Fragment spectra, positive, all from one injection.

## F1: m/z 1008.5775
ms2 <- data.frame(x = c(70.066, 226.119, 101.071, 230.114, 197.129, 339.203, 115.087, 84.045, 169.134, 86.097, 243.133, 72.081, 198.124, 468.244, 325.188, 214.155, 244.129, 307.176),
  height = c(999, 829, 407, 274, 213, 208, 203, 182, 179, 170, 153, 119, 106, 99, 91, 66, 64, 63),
  assignment = c("C4H8N+", "C10H16N3O3+", "C4H9N2O+", "C9H16N3O4+", "C10H17N2O2+", "C16H27N4O4+", "C5H11N2O+", "C4H6NO+", "C9H17N2O+", "C5H12N+", "C9H17N5O3+•", "C4H10N+", "C9H16N3O2+", NA, NA, "C10H20N3O2+", "C10H18N3O4+", NA))
Which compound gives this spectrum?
Tentatively CCC(C)C(NC(=O)C(CCC(=O)O)NC(=O)C(CC(C)C)NC(=O)C(CCC(N)=O)NC(=O)C1CCCN1C(=O)C(N)C(C)C)C(=O)NC(C(=O)N1CCCC1C(=O)NC(CC(N)=O)C(=O)O)C(C)C or a related isomer (C46H77N11O14, [M+H]+). Retention time: 0.6 min.
Ranked candidates for C46H77N11O14 [M+H]+: CCC(C)C(NC(=O)C(CCC(=O)O)NC(=O)C(CC(C)C)NC(=O)C(CCC(N)=O)NC(=O)C1CCCN1C(=O)C(N)C(C)C)C(=O)NC(C(=O)N1CCCC1C(=O)NC(CC(N)=O)C(=O)O)C(C)C 0.24; other 0.76

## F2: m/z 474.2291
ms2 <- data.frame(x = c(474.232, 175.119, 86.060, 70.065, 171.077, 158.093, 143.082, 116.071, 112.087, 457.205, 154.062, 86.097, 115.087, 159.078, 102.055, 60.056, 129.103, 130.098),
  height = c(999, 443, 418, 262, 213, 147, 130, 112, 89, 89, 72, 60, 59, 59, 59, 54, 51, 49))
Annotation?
Low-mass fragments fit 171.077 C7H11N2O3+, 158.093 C6H12N3O2+, 130.098 C5H12N3O+, 116.071 C5H10NO2+, 115.087 C5H11N2O+, 112.087 C5H10N3+, 102.055 C4H8NO2+, 86.097 C5H12N+, 86.060 C4H8NO+, 70.065 C4H8N+. Commonly read as 70.065 (proline immonium), though other structures fit. Retention time: 1.1 min.

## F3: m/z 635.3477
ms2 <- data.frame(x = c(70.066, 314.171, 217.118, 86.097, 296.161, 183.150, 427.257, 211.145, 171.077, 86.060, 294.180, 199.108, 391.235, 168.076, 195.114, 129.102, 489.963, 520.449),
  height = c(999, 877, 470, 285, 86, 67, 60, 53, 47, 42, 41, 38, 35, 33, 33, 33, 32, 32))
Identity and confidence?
Low-mass fragments fit 86.097 C5H12N+, 70.066 C4H8N+. Commonly read as 86.097 (leucine or isoleucine immonium), 70.066 (proline immonium), though other structures fit. Formula candidates: C32H51N4O7S+ (89% of fragment height). Retention time: 4.9 min.

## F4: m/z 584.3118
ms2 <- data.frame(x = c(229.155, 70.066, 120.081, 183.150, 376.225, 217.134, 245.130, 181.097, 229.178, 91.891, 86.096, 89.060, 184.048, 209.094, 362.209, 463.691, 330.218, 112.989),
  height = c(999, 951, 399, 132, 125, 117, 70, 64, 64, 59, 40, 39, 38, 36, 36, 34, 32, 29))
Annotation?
Low-mass fragments fit 120.081 C8H10N+, 70.066 C4H8N+. Commonly read as 120.081 (phenylalanine immonium), 70.066 (proline immonium), though other structures fit. Retention time: 6.8 min.

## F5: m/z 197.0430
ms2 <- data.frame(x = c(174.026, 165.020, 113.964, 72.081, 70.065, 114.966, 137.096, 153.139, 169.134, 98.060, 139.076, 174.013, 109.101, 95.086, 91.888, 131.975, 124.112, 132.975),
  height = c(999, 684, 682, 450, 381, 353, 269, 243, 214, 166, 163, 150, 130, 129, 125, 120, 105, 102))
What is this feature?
No annotation. Retention time: 6.9 min.

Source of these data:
Source: Bifidobacterium longum subsp. infantis
Acquired on: Q Exactive
Study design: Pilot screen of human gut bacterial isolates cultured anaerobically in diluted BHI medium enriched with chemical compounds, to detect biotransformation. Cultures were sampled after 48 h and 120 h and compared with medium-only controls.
Setting: anaerobic culture
Time: 120 h
Medium: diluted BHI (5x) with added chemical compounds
Extract: methanol-water (1:1)
Method: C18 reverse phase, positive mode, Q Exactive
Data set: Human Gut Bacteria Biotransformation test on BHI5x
